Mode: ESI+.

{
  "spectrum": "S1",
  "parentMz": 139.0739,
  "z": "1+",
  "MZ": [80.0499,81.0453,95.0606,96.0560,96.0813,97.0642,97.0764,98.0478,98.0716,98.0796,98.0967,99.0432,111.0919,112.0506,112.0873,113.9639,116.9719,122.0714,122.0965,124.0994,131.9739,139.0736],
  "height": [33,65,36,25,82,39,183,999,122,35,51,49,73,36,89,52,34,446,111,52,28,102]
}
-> By mass alone: 122.0714 C6H8N3+, 98.0716 C4H8N3+, 97.0764 C5H9N2+, 81.0453 C4H5N2+. Formula: undetermined. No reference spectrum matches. It comes off at 10.9 min.

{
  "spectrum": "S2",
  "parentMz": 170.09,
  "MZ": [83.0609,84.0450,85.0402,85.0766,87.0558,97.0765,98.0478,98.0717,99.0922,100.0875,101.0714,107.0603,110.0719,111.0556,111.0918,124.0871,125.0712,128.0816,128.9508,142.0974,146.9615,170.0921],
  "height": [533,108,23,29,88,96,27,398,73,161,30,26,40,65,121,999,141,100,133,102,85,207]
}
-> By mass alone: 128.0816 C5H10N3O+, 99.0922 C5H11N2+, 87.0558 C3H7N2O+. Formula: undetermined. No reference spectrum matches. It comes off at 11.0 min.

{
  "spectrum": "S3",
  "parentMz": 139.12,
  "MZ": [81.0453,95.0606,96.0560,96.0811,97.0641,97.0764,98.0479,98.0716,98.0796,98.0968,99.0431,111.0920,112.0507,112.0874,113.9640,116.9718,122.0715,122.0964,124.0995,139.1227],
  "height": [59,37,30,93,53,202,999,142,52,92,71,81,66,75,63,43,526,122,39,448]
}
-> Formula: undetermined. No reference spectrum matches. It comes off at 11.0 min.

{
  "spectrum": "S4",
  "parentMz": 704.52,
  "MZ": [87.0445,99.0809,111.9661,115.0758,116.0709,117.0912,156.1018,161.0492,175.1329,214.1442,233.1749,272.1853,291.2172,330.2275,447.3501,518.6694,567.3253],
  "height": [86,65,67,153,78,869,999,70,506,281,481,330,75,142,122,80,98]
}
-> By mass alone: 156.1018 C8H14NO2+, 117.0912 C6H13O2+, 116.0709 C5H10NO2+, 115.0758 C6H11O2+, 99.0809 C6H11O+, 87.0445 C4H7O2+. Formula: undetermined. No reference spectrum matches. It comes off at 11.2 min.

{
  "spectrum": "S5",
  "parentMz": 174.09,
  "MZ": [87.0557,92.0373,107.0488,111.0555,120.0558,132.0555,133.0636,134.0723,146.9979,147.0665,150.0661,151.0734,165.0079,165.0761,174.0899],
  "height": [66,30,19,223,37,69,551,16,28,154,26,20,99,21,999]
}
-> By mass alone: 147.0665 C7H7N4+, 132.0555 C7H6N3+, 120.0558 C6H6N3+. Formula: undetermined. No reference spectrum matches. It comes off at 11.2 min.

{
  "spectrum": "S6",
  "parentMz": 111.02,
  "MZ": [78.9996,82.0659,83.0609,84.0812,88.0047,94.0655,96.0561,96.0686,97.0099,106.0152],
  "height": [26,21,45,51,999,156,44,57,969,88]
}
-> Formula: undetermined. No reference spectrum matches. It comes off at 11.3 min.

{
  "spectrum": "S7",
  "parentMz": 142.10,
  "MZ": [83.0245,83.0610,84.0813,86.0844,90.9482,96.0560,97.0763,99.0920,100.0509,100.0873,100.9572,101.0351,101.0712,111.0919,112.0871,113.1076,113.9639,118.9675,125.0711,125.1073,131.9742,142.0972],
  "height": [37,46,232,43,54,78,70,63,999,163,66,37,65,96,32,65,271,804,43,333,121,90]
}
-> Formula: undetermined. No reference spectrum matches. It comes off at 11.4 min.

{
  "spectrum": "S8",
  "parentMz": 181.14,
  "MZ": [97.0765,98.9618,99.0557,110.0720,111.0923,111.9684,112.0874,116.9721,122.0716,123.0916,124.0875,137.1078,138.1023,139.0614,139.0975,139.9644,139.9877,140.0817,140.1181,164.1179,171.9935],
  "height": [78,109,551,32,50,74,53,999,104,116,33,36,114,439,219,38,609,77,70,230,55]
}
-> Formula: undetermined. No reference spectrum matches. It comes off at 11.5 min.

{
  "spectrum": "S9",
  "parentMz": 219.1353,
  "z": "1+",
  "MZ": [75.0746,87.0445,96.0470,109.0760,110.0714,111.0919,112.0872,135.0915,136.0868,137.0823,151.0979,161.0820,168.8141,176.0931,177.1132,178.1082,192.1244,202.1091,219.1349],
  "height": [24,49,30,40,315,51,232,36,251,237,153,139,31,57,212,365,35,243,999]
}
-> Possibly a dimer of the ion at 110.0714. By mass alone: 161.0820 C8H9N4+, 151.0979 C7H11N4+, 137.0823 C6H9N4+, 136.0868 C7H10N3+, 112.0872 C5H10N3+, 111.0919 C6H11N2+, 110.0714 C5H8N3+, 87.0445 C4H7O2+. Commonly read as 110.0714 (histidine immonium), though other structures fit. Formula: undetermined. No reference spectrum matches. It comes off at 11.7 min.

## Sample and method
Species: Homo sapiens
Instrument: Q Exactive
Study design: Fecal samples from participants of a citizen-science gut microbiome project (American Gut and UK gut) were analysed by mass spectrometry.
Sample: material: feces; method: Q Exactive
Project: AMG SeedGrant
Tags: fecal, American gut, uk gut
Repository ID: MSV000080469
